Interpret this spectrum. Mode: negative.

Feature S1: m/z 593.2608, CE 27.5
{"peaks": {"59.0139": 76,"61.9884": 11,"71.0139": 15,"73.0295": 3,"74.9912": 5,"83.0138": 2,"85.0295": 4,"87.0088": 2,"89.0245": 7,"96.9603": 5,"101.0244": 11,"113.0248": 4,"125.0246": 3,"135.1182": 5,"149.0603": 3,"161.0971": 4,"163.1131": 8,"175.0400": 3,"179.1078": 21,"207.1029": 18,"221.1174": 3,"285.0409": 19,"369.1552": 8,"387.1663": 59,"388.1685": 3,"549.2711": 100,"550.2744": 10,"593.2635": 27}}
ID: Tentative composition C30H41O12-.
Annotated peaks: 593.2635 C30H41O12- precursor; 549.2711 C29H41O10- loss of CO2; 387.1663 C18H27O9-; 369.1552 C18H25O8-; 285.0409 C15H9O6-; 207.1029 C12H15O3-; 179.1078 C11H15O2-; 163.1131 C11H15O-; 135.1182 C10H15-; 113.0248 C5H5O3-; 101.0244 C4H5O3-; 89.0245 C3H5O3-; 71.0139 C3H3O2-; 59.0139 C2H3O2-

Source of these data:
Species named by the depositors: Punica granatum
Acquired on: Q Exactive
Study: Reference metabolome of Punica granatum, several tissues, redundant spectra removed
